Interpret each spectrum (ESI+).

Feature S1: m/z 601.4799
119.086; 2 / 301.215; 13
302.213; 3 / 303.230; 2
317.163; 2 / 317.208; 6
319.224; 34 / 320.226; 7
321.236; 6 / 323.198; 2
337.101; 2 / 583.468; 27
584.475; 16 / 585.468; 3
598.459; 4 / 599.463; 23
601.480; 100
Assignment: Ion C36H66NaO5+, likely [M+Na]+ of C36H66O5; structure open. This scan alone may not settle the call. Confidence 0.80. Retention 10.0 min.
Peaks:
  119.086 C9H11+
  317.208 C18H30NaO3+
  319.224 C18H32NaO3+
  583.468 C36H64NaO4+ (loss of H2O)
  601.480 precursor
Ranked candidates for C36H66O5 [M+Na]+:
  CCCCCCC(O)CC=CCCCCCCCC(=O)OC(=O)CCCCCCCC=CCC(O)CCCCCC (0.16)
  CCCCCCC(O)CC=CCCCCCCCC(=O)OC(CC=CCCCCCCCC(=O)O)CCCCCC (0.08)
  CCCCCCC(CC=CCCCCCCCC(=O)O)OC(CC=CCCCCCCCC(=O)O)CCCCCC (0.04)
  CCCCCC=CCC(CCCCCCCCC(=O)O)OC(CC=CCCCCC)CCCCCCCCC(=O)O (0.04)
  10-[(Z)-10-hydroxyoctadec-12-enoyl]oxyoctadec-12-enoic acid, CCCCCC=CCC(O)CCCCCCCCC(=O)OC(CC=CCCCCC)CCCCCCCCC(=O)O (0.04)
  none of these (0.64)

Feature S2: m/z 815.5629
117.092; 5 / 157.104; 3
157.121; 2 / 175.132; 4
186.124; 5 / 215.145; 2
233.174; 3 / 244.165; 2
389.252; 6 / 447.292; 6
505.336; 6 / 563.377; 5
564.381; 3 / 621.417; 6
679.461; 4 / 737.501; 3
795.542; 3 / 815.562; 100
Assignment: Best ion formula, uncertain: C46H81NaO8P+. This ion alone may not settle the call. Confidence 0.75. Retention 9.8 min.
Peaks:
  117.092 C6H13O2+
  157.121 C9H17O2+
  175.132 C9H19O3+
  215.145 C15H19O+
  233.174 C12H25O4+
  815.562 precursor

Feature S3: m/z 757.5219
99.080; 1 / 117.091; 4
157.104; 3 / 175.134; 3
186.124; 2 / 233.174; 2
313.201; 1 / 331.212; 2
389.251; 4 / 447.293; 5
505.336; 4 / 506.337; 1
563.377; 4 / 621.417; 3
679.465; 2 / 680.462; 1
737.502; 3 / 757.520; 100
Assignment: Best ion formula, uncertain: C42H75N2NaO6P+. This ion alone may not settle the call. Confidence 0.85. Retention 9.4 min.
Peaks:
  99.080 C6H11O+
  117.091 C6H13O2+
  175.134 C9H19O3+
  186.124 C11H17NNa+
  389.251 C27H33O2+
  757.520 precursor

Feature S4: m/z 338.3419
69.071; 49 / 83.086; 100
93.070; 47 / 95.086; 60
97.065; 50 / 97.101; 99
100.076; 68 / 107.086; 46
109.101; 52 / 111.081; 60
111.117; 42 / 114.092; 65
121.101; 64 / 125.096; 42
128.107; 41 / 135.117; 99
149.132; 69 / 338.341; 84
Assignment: Ion C22H44NO+, likely [M+H]+ of C22H43NO; structure open. Likely class: Fatty Acyls. Confidence 0.97. Retention 9.2 min.
Peaks:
  69.071 C5H9+
  83.086 C6H11+
  93.070 C7H9+
  95.086 C7H11+
  97.065 C6H9O+
  97.101 C7H13+
  100.076 C5H10NO+
  107.086 C8H11+
  109.101 C8H13+
  111.081 C7H11O+
  111.117 C8H15+
  114.092 C6H12NO+
  121.101 C9H13+
  125.096 C8H13O+
  128.107 C7H14NO+
  135.117 C10H15+
  149.132 C11H17+
  338.341 precursor

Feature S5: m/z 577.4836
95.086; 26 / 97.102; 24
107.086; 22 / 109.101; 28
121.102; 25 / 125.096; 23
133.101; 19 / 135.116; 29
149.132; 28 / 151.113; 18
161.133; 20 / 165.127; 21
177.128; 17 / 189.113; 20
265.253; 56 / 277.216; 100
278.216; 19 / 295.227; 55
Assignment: Best ion formula, uncertain: C36H65O5+. Confidence 0.63. Retention 9.4 min.
Peaks:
  95.086 C7H11+
  97.102 C7H13+
  107.086 C8H11+
  109.101 C8H13+
  121.102 C9H13+
  125.096 C8H13O+
  133.101 C10H13+
  135.116 C10H15+
  149.132 C11H17+
  151.113 C10H15O+
  161.133 C12H17+
  165.127 C11H17O+
  177.128 C12H17O+
  189.113 C9H17O4+
  265.253 C18H33O+
  277.216 C18H29O2+
  295.227 C18H31O3+

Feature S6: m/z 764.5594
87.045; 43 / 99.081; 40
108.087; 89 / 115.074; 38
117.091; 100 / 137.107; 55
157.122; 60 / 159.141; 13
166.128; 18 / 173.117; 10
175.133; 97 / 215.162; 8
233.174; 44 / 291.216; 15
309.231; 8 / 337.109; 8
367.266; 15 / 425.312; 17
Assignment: Best ion formula, uncertain: C44H79NO7P+. This scan alone may not settle the call. Confidence 0.73. Retention 9.6 min.
Peaks:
  87.045 C4H7O2+
  99.081 C6H11O+
  115.074 C6H11O2+
  117.091 C6H13O2+
  157.122 C9H17O2+
  173.117 C9H17O3+
  175.133 C9H19O3+
  233.174 C12H25O4+

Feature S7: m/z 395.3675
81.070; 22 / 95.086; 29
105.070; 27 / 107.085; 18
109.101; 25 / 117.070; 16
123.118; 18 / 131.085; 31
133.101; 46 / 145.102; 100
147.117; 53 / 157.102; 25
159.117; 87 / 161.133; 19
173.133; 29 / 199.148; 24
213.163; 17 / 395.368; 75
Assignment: Best ion formula, uncertain: C29H47+. Likely class: Steroids and steroid derivatives. Confidence 0.88. Retention 9.3 min.
Peaks:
  81.070 C6H9+
  95.086 C7H11+
  105.070 C8H9+
  107.085 C8H11+
  109.101 C8H13+
  117.070 C9H9+
  123.118 C9H15+
  131.085 C10H11+
  133.101 C10H13+
  145.102 C11H13+
  147.117 C11H15+
  157.102 C12H13+
  159.117 C12H15+
  161.133 C12H17+
  173.133 C13H17+
  199.148 C15H19+
  213.163 C16H21+
  395.368 precursor
Ranked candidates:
  Ikshusterol, CCC(CCC(C)C1CCC2C3C(O)C=C4CC(O)CCC4(C)C3CCC12C)C(C)C as [M+H-2H2O]+ (0.19)
  Stigmast-4-ene-3,6-diol, CCC(CCC(C)C1CCC2C3CC(O)C4=CC(O)CCC4(C)C3CCC12C)C(C)C as [M+H-2H2O]+ (0.04)
  CCC(CCC(C)C1CCC2C3C=CC4=CC=CCC4(C)C3CCC12C)C(C)C as [M+H]+ (0.04)
  none of these (0.73)

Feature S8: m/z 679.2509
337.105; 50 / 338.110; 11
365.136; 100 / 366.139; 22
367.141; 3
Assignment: Tentative formulas, best first: C29H43O18+ (89% of fragment height). Retention 10.0 min.

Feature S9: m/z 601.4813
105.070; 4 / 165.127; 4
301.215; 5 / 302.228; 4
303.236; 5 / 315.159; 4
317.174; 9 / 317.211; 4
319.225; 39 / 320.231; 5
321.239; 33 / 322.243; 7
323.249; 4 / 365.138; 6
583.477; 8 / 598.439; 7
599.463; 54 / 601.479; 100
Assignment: Ion C36H66NaO5+, likely [M+Na]+ of C36H66O5; structure open. Confidence 0.78. Retention 9.9 min.
Peaks:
  105.070 C8H9+
  303.236 C20H31O2+
  321.239 C18H34NaO3+
  583.477 C36H64NaO4+ (loss of H2O)
  601.479 precursor
Ranked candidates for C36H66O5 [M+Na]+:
  CCCCCCC(O)CC=CCCCCCCCC(=O)OC(=O)CCCCCCCC=CCC(O)CCCCCC (0.13)
  CCCCCCC(CC=CCCCCCCCC(=O)O)OC(CC=CCCCCCCCC(=O)O)CCCCCC (0.12)
  CCCCCCC(O)CC=CCCCCCCCC(=O)OC(CC=CCCCCCCCC(=O)O)CCCCCC (0.07)
  CCCCCC=CCC(CCCCCCCCC(=O)O)OC(CC=CCCCCC)CCCCCCCCC(=O)O (0.07)
  CCCCCC=CCCC(CCCCCCCC(=O)O)OC(CCC=CCCCCC)CCCCCCCC(=O)O (0.05)
  none of these (0.56)

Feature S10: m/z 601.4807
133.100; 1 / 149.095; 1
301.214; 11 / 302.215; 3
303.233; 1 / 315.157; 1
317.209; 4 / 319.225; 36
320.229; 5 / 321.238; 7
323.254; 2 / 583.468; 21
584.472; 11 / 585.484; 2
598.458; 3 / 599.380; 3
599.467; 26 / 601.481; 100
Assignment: Ion C36H66NaO5+, likely [M+Na]+ of C36H66O5; structure open. This scan alone may not settle the call. Confidence 0.81. Retention 9.9 min.
Peaks:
  301.214 C18H30NaO2+
  321.238 C18H34NaO3+
  323.254 C18H36NaO3+
  583.468 C36H64NaO4+ (loss of H2O)
  601.481 precursor
Ranked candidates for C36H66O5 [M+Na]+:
  CCCCCCC(O)CC=CCCCCCCCC(=O)OC(=O)CCCCCCCC=CCC(O)CCCCCC (0.18)
  CCCCCCC(O)CC=CCCCCCCCC(=O)OC(CC=CCCCCCCCC(=O)O)CCCCCC (0.08)
  CCCCCCC(CC=CCCCCCCCC(=O)O)OC(CC=CCCCCCCCC(=O)O)CCCCCC (0.05)
  CCCCCC=CCC(CCCCCCCCC(=O)O)OC(CC=CCCCCC)CCCCCCCCC(=O)O (0.04)
  10-[(Z)-10-hydroxyoctadec-12-enoyl]oxyoctadec-12-enoic acid, CCCCCC=CCC(O)CCCCCCCCC(=O)OC(CC=CCCCCC)CCCCCCCCC(=O)O (0.04)
  none of these (0.61)

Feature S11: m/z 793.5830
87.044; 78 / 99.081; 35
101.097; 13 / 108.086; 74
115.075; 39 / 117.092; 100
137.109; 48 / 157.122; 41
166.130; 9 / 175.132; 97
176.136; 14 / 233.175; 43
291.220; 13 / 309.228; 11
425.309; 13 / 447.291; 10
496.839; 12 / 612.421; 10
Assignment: Small ions: 137.109 C8H13N2+, 87.044 C4H7O2+. Retention 9.9 min.

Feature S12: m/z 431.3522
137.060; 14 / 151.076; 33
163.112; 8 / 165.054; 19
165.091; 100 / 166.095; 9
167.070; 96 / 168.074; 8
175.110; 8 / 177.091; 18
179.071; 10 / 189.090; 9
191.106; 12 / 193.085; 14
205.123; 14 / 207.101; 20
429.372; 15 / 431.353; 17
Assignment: Best ion formula, uncertain: C28H47O3+. This scan alone may not settle the call. Confidence 0.70. Retention 10.2 min.
Peaks:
  137.060 C8H9O2+
  151.076 C9H11O2+
  163.112 C11H15O+
  165.054 C9H9O3+
  165.091 C10H13O2+
  167.070 C9H11O3+
  177.091 C11H13O2+
  179.071 C10H11O3+
  189.090 C12H13O2+
  191.106 C12H15O2+
  193.085 C11H13O3+
  205.123 C13H17O2+
  207.101 C12H15O3+
  431.353 precursor
Ranked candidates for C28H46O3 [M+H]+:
  CC1=C(C)C2=C(CCC(C)(CCCC(C)CCCC(C)CCCC(C)C)O2)C(=O)C1=O (0.07)
  CC(=CCC1=C(O)C(C)=C(C)C(=O)C1=O)CCCC(C)CCCC(C)CCCC(C)C (0.04)
  Cc1c(O)cc2c(c1C)OC(C)(CCCC(C)CCCC(C)CCCC(C)C)CC2=O (0.03)
  none of these (0.86)

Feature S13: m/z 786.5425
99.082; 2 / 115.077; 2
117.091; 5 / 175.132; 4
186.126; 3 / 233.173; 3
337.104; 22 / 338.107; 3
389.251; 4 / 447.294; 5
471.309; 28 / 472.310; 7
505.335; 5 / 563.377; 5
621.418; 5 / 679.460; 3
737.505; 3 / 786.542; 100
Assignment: Best ion formula, uncertain: C44H78NNaO7P+. This ion alone may not settle the call. Retention 9.6 min.

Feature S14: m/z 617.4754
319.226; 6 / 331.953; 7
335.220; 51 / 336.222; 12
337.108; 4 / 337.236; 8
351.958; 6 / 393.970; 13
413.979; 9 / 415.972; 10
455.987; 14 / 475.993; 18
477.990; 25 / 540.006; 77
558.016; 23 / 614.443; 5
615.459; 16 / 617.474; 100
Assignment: Best ion formula, uncertain: C36H66NaO6+. Some main peaks are unassigned, so the spectrum may be mixed. Retention 9.5 min.

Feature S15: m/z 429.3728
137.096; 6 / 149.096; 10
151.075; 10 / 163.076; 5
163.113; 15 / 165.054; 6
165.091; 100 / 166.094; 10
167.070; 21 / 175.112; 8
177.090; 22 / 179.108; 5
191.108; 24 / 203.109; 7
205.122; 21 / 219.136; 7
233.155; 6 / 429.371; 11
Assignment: Best ion formula, uncertain: C29H49O2+. Confidence 0.58. Retention 10.2 min.
Peaks:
  137.096 C9H13O+
  149.096 C10H13O+
  151.075 C9H11O2+
  163.076 C10H11O2+
  163.113 C11H15O+
  165.091 C10H13O2+
  175.112 C12H15O+
  177.090 C11H13O2+
  179.108 C11H15O2+
  191.108 C12H15O2+
  203.109 C13H15O2+
  205.122 C13H17O2+
  233.155 C15H21O2+
  429.371 precursor
Ranked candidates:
  Cc1c(C)c2c(c(C)c1O)C=CC(C)(CCCC(C)CCCC(C)CCCC(C)C)O2 as [M+H]+ (0.30)
  Tocopherylquinone, CC1=C(C)C(=O)C(CCC(C)(O)CCCC(C)CCCC(C)CCCC(C)C)=C(C)C1=O as [M+H-H2O]+ (0.07)
  none of these (0.63)

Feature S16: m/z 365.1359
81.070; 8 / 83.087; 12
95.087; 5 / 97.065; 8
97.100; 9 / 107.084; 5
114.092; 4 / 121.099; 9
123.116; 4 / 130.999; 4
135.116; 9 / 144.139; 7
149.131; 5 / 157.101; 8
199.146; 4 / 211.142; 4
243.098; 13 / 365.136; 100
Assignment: Best ion formula, uncertain: C20H22NaO5+. This scan alone may not settle the call. Confidence 0.78. Retention 9.8 min.
Peaks:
  81.070 C6H9+
  83.087 C6H11+
  95.087 C7H11+
  97.065 C6H9O+
  97.100 C7H13+
  130.999 C4H3O5+
  243.098 C13H16NaO3+
  365.136 precursor

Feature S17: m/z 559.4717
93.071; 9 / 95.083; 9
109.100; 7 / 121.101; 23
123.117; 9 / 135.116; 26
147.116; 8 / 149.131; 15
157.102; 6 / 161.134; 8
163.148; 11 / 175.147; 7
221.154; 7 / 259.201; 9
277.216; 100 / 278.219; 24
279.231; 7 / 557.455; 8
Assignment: Best ion formula, uncertain: C34H64NaO4+. This ion alone may not settle the call. Confidence 0.63. Retention 9.7 min.
Peaks:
  93.071 C7H9+
  123.117 C9H15+
  157.102 C12H13+
  161.134 C12H17+

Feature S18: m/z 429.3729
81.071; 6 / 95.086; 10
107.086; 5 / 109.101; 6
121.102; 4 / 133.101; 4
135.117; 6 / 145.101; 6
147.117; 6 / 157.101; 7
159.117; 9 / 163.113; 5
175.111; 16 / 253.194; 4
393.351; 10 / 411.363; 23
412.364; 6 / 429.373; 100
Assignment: Tentatively CCC(CCC(C)C1CCC2C3C(=O)C=C4CC(O)CCC4(C)C3CCC12C)C(C)C or a related isomer (C29H48O2, [M+H]+). Likely class: Steroids and steroid derivatives. Confidence 0.51. Retention 9.4 min.
Peaks:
  81.071 C6H9+
  95.086 C7H11+
  107.086 C8H11+
  109.101 C8H13+
  121.102 C9H13+
  133.101 C10H13+
  135.117 C10H15+
  145.101 C11H13+
  147.117 C11H15+
  157.101 C12H13+
  159.117 C12H15+
  163.113 C11H15O+
  175.111 C12H15O+
  393.351 C29H45+ (loss of 2 H2O)
  411.363 C29H47O+ (loss of H2O)
  429.373 precursor
Ranked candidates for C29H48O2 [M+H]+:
  CCC(CCC(C)C1CCC2C3C(=O)C=C4CC(O)CCC4(C)C3CCC12C)C(C)C (0.24)
  6alpha-hydroxystigmast-4-en-3-one, CCC(CCC(C)C1CCC2C3CC(O)C4=CC(=O)CCC4(C)C3CCC12C)C(C)C (0.10)
  CCC(CCC(C)C1CCC2C3C(C=O)=C4CC(O)CCC4(C)C3CCC12C)C(C)C (0.05)
  none of these (0.61)

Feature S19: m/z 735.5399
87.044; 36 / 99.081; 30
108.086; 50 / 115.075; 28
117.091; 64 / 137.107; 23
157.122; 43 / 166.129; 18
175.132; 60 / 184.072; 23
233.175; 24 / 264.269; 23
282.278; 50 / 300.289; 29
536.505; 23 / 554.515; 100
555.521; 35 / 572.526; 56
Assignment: Best ion formula, uncertain: C42H76N2O6P+. This scan alone may not settle the call. Confidence 0.74. Retention 9.4 min.
Peaks:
  87.044 C4H7O2+
  99.081 C6H11O+
  115.075 C6H11O2+
  117.091 C6H13O2+
  137.107 C8H13N2+
  157.122 C9H17O2+
  175.132 C9H19O3+
  184.072 C5H15NO4P+
  264.269 C18H34N+
  282.278 C18H36NO+
  300.289 C18H38NO2+
  536.505 C34H66NO3+

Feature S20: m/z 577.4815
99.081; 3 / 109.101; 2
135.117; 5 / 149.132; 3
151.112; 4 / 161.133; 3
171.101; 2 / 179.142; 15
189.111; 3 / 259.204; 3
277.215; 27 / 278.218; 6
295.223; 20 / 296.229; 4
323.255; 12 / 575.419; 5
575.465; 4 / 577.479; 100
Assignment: Ion C34H66NaO5+, likely [M+Na]+ of C34H66O5; structure open. Likely class: Fatty Acyls. This ion alone may not settle the call. Confidence 0.89. Retention 10.1 min.
Peaks:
  99.081 C6H11O+
  135.117 C10H15+
  151.112 C10H15O+
  161.133 C12H17+
  189.111 C9H17O4+
  259.204 C16H28NaO+
  295.223 C16H32NaO3+
  323.255 C18H36NaO3+
  577.479 precursor

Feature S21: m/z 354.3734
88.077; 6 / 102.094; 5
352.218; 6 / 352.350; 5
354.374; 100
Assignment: Composition C23H48NO+; not identified further. This scan alone may not settle the call. Retention 10.1 min.

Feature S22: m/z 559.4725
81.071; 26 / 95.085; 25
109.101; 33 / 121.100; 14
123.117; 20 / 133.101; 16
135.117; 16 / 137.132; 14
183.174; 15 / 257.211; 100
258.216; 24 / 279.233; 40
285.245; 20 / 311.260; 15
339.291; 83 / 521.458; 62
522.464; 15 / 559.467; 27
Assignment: Best ion formula, uncertain: C36H63O4+. Likely class: Fatty Acyls. This scan alone may not settle the call. Confidence 0.89. Retention 9.9 min.
Peaks:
  81.071 C6H9+
  95.085 C7H11+
  109.101 C8H13+
  121.100 C9H13+
  123.117 C9H15+
  133.101 C10H13+
  135.117 C10H15+
  137.132 C10H17+
  183.174 C12H23O+
  257.211 C15H29O3+
  279.233 C18H31O2+
  285.245 C17H33O3+
  311.260 C19H35O3+
  339.291 C21H39O3+
  521.458 C33H61O4+ (loss of C3H2)

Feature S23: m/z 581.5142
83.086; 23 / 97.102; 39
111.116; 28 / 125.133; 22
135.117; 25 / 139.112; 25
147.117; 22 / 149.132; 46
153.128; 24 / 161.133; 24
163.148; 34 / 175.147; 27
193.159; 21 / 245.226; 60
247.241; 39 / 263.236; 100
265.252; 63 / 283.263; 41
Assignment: Tentatively 12-[(Z,12R)-12-hydroxyoctadec-9-enoyl]oxyoctadecanoic acid, CCCCCCC(O)CC=CCCCCCCCC(=O)OC(CCCCCC)CCCCCCCCCCC(=O)O or a related isomer (C36H68O5, [M+H]+). Likely class: Fatty Acyls. Confidence 0.51. Retention 10.2 min.
Peaks:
  83.086 C6H11+
  97.102 C7H13+
  111.116 C8H15+
  125.133 C9H17+
  135.117 C10H15+
  139.112 C9H15O+
  147.117 C11H15+
  149.132 C11H17+
  153.128 C10H17O+
  161.133 C12H17+
  163.148 C12H19+
  175.147 C13H19+
  193.159 C13H21O+
  245.226 C18H29+
  247.241 C18H31+
  263.236 C18H31O+
  265.252 C18H33O+
  283.263 C18H35O2+
Ranked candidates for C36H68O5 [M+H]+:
  12-[(Z,12R)-12-hydroxyoctadec-9-enoyl]oxyoctadecanoic acid, CCCCCCC(O)CC=CCCCCCCCC(=O)OC(CCCCCC)CCCCCCCCCCC(=O)O (0.24)
  none of these (0.76)

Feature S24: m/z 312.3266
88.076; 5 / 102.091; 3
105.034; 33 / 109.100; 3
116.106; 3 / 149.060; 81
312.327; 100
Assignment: Composition C20H42NO+; not identified further. This scan alone may not settle the call. Retention 9.2 min.

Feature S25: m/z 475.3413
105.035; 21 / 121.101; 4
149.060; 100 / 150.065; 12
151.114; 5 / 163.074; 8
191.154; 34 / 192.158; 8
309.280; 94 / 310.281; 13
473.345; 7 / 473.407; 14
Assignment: Tentatively 2-[2-[(Z)-octadec-9-enoyl]oxyethoxy]ethyl benzoate, CCCCCCCCC=CCCCCCCCC(=O)OCCOCCOC(=O)c1ccccc1 or a related isomer (C29H46O5, [M+H]+). Likely class: Benzene and substituted derivatives. Confidence 0.51. Retention 9.7 min.
Peaks:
  105.035 C7H5O+
  121.101 C9H13+
  149.060 C9H9O2+
  151.114 C10H15O+
  309.280 C20H37O2+
Ranked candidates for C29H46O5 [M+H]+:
  2-[2-[(Z)-octadec-9-enoyl]oxyethoxy]ethyl benzoate, CCCCCCCCC=CCCCCCCCC(=O)OCCOCCOC(=O)c1ccccc1 (0.51)
  none of these (0.49)

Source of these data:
Source: Homo sapiens
Acquired on: maXis
Preparation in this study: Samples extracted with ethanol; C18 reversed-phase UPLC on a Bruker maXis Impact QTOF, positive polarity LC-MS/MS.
Clinical group: healthy late preterm infant
Material: feces
Method: C18 RP-UPLC maXis Impact positive mode
MassIVE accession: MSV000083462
